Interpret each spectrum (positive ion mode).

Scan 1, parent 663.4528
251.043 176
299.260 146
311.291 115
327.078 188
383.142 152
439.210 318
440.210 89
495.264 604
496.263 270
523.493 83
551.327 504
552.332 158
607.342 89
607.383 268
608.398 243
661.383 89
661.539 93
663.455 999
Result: The ion is C42H64O4P+. This scan alone may not settle the call. Eluted at 714 s.

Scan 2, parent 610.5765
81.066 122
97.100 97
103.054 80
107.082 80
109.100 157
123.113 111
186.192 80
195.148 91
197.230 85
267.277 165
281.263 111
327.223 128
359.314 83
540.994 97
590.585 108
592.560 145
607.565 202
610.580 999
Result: Tentative composition C38H76NO4+. Eluted at 721 s.

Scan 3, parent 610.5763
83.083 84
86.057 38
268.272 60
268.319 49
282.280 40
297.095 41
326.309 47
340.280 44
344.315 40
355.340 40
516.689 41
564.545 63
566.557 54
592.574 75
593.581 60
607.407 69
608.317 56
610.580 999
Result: Tentative composition C38H76NO4+. Eluted at 722 s.

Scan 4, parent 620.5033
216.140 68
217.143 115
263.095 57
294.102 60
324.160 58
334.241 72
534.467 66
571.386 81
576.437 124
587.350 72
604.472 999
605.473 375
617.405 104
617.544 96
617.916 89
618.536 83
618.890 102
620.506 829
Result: Candidate ion formulas, none certain: C34H71NO6P+ (65% of fragment height). Eluted at 723 s.

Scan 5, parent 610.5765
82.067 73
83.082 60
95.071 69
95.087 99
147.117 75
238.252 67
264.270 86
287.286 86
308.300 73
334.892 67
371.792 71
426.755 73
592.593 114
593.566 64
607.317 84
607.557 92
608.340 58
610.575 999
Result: Tentative composition C38H76NO4+. This scan alone may not settle the call. Eluted at 725 s.

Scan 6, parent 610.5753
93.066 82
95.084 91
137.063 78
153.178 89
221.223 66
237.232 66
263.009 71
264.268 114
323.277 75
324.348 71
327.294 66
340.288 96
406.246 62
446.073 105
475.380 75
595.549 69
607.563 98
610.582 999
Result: Tentative composition C38H76NO4+. Eluted at 727 s.

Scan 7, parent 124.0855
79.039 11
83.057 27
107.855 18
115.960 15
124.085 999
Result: The ion is C6H10N3+. This scan alone may not settle the call. Eluted at 728 s.

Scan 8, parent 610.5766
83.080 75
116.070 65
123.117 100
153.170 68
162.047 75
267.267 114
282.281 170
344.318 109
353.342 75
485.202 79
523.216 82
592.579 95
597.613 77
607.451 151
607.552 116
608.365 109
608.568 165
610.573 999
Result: Tentative composition C38H76NO4+. This scan alone may not settle the call. Eluted at 728 s.

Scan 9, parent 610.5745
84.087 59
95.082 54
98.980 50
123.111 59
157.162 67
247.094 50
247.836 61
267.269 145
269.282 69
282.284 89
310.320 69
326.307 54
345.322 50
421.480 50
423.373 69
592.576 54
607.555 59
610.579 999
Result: Tentative composition C38H76NO4+. This scan alone may not settle the call. Eluted at 731 s.

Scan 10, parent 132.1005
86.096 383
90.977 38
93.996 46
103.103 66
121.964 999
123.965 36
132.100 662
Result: Losses from the precursor: CH2O2 to 86.096. Eluted at 735 s.

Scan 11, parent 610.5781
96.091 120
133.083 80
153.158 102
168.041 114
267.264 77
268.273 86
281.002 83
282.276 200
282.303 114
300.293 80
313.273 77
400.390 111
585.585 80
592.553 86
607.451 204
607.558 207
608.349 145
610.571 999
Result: Tentative composition C38H76NO4+. Eluted at 735 s.

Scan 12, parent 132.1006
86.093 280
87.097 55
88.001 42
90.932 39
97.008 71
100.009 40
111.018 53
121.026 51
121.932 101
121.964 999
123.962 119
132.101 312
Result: The ion is C6H14NO2+. This scan alone may not settle the call. Some main peaks are unassigned, so the spectrum may be mixed. Eluted at 736 s.

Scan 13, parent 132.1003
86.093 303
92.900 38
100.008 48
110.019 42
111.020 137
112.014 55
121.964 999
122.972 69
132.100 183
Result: The ion is C6H14NO2+. This scan alone may not settle the call. Some main peaks are unassigned, so the spectrum may be mixed. Eluted at 737 s.

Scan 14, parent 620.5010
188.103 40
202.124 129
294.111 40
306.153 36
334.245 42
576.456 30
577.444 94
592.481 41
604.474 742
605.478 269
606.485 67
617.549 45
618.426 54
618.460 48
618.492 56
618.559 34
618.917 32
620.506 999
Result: Candidate ion formulas, none certain: C34H71NO6P+ (77% of fragment height). Eluted at 737 s.

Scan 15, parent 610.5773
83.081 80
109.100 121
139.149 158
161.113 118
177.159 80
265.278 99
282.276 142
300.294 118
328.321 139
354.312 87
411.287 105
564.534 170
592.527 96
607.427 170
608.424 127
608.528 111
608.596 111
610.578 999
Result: Tentative composition C38H76NO4+. Eluted at 738 s.

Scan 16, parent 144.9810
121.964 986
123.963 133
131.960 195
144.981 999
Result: Tentative composition C2H7ClO3P+. This scan alone may not settle the call. Some main peaks are unassigned, so the spectrum may be mixed. Eluted at 739 s.

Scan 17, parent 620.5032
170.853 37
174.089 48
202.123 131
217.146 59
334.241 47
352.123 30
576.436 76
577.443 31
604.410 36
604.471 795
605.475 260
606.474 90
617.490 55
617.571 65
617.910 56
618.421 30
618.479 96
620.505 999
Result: Candidate ion formulas, none certain: C34H71NO6P+ (65% of fragment height). Eluted at 739 s.

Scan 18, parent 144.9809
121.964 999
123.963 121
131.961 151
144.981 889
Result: Tentative composition C2H7ClO3P+. This scan alone may not settle the call. Some main peaks are unassigned, so the spectrum may be mixed. Eluted at 740 s.

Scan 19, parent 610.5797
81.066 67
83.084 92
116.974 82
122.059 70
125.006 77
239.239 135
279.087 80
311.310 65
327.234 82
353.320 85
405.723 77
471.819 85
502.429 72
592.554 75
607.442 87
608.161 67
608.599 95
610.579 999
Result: Tentative composition C38H76NO4+. This scan alone may not settle the call. Eluted at 740 s.

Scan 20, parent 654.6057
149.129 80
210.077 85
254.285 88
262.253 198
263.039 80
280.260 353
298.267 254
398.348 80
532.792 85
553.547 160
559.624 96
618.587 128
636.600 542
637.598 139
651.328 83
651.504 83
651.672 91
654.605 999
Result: Tentative composition C40H80NO5+. Eluted at 740 s.

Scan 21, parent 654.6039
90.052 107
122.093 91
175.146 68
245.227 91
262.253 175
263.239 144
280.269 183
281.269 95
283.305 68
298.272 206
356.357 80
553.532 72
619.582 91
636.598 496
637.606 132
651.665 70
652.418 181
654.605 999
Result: The ion is C40H80NO5+. Eluted at 741 s.

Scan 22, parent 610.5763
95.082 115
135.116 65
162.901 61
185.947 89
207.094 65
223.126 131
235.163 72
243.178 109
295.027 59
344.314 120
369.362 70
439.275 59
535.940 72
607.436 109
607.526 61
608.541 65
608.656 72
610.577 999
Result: Tentative composition C38H76NO4+. This scan alone may not settle the call. Eluted at 741 s.

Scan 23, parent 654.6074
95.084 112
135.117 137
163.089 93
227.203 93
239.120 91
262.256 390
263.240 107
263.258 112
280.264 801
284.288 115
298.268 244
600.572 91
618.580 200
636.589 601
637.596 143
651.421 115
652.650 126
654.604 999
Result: The ion is C40H80NO5+. This scan alone may not settle the call. Eluted at 742 s.
Peaks:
95.084: C7H11+
135.117: C10H15+
280.264: C18H34NO+
600.572: C40H74NO2+ (loss of 3 H2O)
618.580: C40H76NO3+ (loss of 2 H2O)
636.589: C40H78NO4+ (loss of H2O)
654.604: precursor

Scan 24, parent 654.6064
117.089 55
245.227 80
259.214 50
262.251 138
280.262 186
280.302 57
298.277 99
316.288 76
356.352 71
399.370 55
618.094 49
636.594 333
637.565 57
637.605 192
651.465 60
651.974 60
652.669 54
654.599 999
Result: Tentatively the lipid Cer 40:1;O4 (C40H79NO5, [M+H]+). Eluted at 743 s.
Peaks:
245.227: C18H29+
262.251: C18H32N+
280.262: C18H34NO+
280.302: C19H38N+
298.277: C18H36NO2+
316.288: C18H38NO3+
356.352: C22H46NO2+
636.594: C40H78NO4+ (loss of H2O)
654.599: precursor

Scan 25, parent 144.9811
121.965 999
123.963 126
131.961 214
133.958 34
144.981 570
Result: Reads as inorganic or metal-containing ion. Eluted at 743 s.

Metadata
Organism or sample type: Mus musculus
Instrument: maXis
Sample: health: NASH, no IgA; extract: ethanol-water (9:1); genotype: Iga knockout; material: feces; time: 6 months; antibiotics: none; strain: C57Bl/6; treatment: normal chow diet; method: reverse phase C18, ESI positive, maXis Impact HD
Study: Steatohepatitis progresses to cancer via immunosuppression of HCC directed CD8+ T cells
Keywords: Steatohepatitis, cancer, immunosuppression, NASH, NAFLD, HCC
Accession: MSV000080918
